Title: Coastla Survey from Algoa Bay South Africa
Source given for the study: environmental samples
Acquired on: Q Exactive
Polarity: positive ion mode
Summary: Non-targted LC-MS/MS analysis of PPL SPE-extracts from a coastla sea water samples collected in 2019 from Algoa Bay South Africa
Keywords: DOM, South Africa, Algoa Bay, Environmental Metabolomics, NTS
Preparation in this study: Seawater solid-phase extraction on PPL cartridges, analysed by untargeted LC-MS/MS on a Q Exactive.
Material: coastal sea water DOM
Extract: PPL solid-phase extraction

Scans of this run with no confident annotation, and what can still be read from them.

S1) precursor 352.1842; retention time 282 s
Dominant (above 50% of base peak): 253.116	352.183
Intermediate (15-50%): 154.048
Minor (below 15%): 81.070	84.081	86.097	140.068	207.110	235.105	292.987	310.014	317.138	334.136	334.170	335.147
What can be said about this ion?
Fragments: 253.116 C10H18N2NaO4+, 207.110 C9H16N2NaO2+, 154.048 C5H9NNaO3+. Likely formula C15H27N3O5 ([M+Na]+, ion C15H27N3NaO5+). Likely class: Carboxylic acids and derivatives. Estimated probability 0.70.

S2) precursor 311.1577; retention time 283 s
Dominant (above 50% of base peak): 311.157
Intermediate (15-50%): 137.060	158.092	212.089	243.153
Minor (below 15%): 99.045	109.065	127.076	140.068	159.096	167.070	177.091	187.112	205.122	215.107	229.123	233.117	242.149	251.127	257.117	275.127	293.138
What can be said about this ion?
Composition C13H24N2NaO5+; not identified further. This ion alone may not settle the call.

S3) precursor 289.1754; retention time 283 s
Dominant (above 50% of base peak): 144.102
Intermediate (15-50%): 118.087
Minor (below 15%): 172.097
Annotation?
Fragments: 172.097 C8H14NO3+, 144.102 C7H14NO2+, 118.087 C5H12NO2+. Likely formula C13H24N2O5 ([M+H]+, ion C13H25N2O5+). Likely class: Carboxylic acids and derivatives. Estimated probability 0.83.

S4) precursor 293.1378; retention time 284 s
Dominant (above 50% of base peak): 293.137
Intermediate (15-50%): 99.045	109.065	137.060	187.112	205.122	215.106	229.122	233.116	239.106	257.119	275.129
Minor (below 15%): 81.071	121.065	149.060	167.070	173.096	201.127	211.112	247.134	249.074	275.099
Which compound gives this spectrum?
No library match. No formula scored well. Losses from the precursor: CH2O2 to 247.134, 3 H2O to 239.106, CH2O2 + H2O to 229.122. Fragments with one fitting formula: 109.065 C7H9O+, 99.045 C5H7O2+, 81.071 C6H9+.

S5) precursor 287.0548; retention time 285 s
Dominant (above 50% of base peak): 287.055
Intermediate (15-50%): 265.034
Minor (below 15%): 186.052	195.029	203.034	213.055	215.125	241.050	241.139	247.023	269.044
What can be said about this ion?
Peaks explained: 269.044 C15H9O5+, 203.034 C11H7O4+, 195.029 C9H7O5+. Composition C15H11O6+; not identified further.

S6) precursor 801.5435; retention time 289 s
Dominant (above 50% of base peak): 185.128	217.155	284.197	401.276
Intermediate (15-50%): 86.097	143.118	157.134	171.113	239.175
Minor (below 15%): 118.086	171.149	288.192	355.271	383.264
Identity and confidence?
Likely formula C19H36N4O5 ([2M+H]+, ion C38H73N8O10+). Likely class: Polypeptides. This ion alone may not settle the call. Estimated probability 0.85.

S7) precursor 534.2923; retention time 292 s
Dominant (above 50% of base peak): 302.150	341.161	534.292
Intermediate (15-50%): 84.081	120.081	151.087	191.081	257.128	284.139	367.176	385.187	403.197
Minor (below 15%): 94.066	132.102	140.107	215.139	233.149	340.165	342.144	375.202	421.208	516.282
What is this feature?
Main product ions: 302.150 C16H20N3O3+, 84.081 C5H10N+. Tentative composition C26H40N5O7+. Estimated probability 0.82.

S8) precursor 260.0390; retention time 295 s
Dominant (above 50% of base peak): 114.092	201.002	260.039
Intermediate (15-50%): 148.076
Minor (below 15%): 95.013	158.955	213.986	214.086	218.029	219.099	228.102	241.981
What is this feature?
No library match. Ranked ion formulas (unconfirmed): C9H15BrN3O+ (score 0.20, explains 57%). Losses from the precursor: C2H2O to 218.029.

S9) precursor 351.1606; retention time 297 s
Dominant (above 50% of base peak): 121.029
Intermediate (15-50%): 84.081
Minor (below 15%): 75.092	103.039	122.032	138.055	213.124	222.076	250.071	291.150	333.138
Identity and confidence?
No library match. No formula scored well. Fragments with one fitting formula: 138.055 C7H8NO2+, 84.081 C5H10N+.

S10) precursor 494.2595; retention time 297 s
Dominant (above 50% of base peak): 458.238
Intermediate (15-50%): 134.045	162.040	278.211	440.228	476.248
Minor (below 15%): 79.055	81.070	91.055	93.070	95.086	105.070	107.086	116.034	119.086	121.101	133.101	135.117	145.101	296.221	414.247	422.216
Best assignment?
Tentative composition C22H40NO11+. Estimated probability 0.63.

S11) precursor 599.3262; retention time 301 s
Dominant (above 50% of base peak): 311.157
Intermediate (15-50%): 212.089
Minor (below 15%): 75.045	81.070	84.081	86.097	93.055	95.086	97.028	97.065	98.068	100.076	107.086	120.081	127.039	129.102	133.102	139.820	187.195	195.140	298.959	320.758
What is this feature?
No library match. No formula scored well. Fragments with one fitting formula: 97.065 C6H9O+, 86.097 C5H12N+, 84.081 C5H10N+.

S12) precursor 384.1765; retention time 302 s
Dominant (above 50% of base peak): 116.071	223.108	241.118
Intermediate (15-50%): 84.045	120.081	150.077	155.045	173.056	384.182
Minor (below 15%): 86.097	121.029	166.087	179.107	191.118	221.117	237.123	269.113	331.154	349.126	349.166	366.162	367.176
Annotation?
Assigned ions: 241.118 C11H17N2O4+, 223.108 C11H15N2O3+, 155.045 C6H7N2O3+, 150.077 C5H12NO4+, 116.071 C5H10NO2+, 84.045 C4H6NO+. Likely formula C17H25N3O7 ([M+H]+, ion C17H26N3O7+). Estimated probability 0.75.

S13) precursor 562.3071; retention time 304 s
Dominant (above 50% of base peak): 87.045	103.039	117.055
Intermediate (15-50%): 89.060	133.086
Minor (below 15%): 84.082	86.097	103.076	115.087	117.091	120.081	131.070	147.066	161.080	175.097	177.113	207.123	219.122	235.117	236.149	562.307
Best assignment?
Main product ions: 117.055 C5H9O3+, 103.039 C4H7O3+, 87.045 C4H7O2+. Tentatively COC(=O)COCCOCCOCCOCCOCCOCCOCCOCCOCCOCC(=O)O (C23H44O14, [M+NH4]+). Likely class: Carboxylic acids and derivatives. Estimated probability 0.60.
Possible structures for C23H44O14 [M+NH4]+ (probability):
COC(=O)COCCOCCOCCOCCOCCOCCOCCOCCOCCOCC(=O)O: 60%
none of these: 40%

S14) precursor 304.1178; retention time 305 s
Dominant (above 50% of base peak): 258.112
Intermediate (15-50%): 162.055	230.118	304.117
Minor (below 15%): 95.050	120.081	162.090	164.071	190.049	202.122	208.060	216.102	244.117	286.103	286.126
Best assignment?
Fragments: 230.118 C14H16NO2+, 208.060 C10H10NO4+, 162.055 C9H8NO2+. Likely formula C16H17NO5 ([M+H]+, ion C16H18NO5+).

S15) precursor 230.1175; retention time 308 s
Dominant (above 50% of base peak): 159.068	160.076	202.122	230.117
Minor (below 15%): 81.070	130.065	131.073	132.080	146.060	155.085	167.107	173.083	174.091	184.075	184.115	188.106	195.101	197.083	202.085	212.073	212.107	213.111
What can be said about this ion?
Fragment formulas: 212.107 C14H14NO+, 202.122 C13H16NO+, 188.106 C12H14NO+, 160.076 C10H10NO+, 146.060 C9H8NO+. Likely formula C14H15NO2 ([M+H]+, ion C14H16NO2+). Estimated probability 0.71.

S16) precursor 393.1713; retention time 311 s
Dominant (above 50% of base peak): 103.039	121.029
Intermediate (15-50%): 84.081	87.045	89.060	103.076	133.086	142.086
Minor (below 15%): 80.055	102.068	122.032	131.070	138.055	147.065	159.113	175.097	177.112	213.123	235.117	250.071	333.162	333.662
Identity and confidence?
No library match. No formula scored well. Fragments with one fitting formula: 142.086 C7H12NO2+, 103.039 C4H7O3+, 87.045 C4H7O2+.

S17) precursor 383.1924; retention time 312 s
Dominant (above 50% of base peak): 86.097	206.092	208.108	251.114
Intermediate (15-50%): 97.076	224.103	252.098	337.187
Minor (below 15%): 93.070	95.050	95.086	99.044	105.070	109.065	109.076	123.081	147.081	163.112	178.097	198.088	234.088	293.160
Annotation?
Peaks explained: 208.108 C10H14N3O2+, 206.092 C10H12N3O2+. Tentative composition C17H27N4O6+. Estimated probability 0.63.

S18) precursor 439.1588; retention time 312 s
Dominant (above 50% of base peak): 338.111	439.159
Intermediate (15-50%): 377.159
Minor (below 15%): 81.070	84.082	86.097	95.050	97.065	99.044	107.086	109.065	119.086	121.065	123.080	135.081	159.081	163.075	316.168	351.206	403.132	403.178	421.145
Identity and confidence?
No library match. Ranked ion formulas (unconfirmed): C21H32BrN2O3+ (score 0.21, explains 83%); C15H28N4O9P+ (score 0.12, explains 83%). Fragments with one fitting formula: 135.081 C9H11O+, 109.065 C7H9O+, 95.050 C6H7O+.

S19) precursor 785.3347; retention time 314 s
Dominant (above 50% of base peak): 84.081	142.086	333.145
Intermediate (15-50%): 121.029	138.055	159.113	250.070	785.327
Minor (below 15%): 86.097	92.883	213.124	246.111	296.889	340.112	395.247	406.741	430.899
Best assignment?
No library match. No formula scored well. Fragments with one fitting formula: 159.113 C7H15N2O2+, 142.086 C7H12NO2+, 84.081 C5H10N+.

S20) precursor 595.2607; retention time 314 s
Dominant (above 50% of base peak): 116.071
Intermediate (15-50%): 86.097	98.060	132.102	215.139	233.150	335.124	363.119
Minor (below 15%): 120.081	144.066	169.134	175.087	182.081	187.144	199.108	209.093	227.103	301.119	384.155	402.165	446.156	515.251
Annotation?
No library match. No formula scored well. Fragments with one fitting formula: 132.102 C6H14NO2+, 116.071 C5H10NO2+, 98.060 C5H8NO+.

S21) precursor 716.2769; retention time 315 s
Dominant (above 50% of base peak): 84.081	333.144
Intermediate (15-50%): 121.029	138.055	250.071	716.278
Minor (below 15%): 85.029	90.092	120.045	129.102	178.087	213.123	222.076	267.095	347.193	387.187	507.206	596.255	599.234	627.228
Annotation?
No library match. Ranked ion formulas (unconfirmed): C36H43N3NaO11+ (score 0.19, explains 97%). Fragments with one fitting formula: 138.055 C7H8NO2+, 85.029 C4H5O2+, 84.081 C5H10N+.

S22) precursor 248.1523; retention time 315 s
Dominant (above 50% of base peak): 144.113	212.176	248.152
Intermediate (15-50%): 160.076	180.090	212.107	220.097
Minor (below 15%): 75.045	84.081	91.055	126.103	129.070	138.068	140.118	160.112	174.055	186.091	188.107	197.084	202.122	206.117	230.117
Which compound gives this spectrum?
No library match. No formula scored well. Losses from the precursor: HCl to 212.176, C5H8 to 180.090. Fragments with one fitting formula: 144.113 C6H14N3O+, 126.103 C6H12N3+, 84.081 C5H10N+.
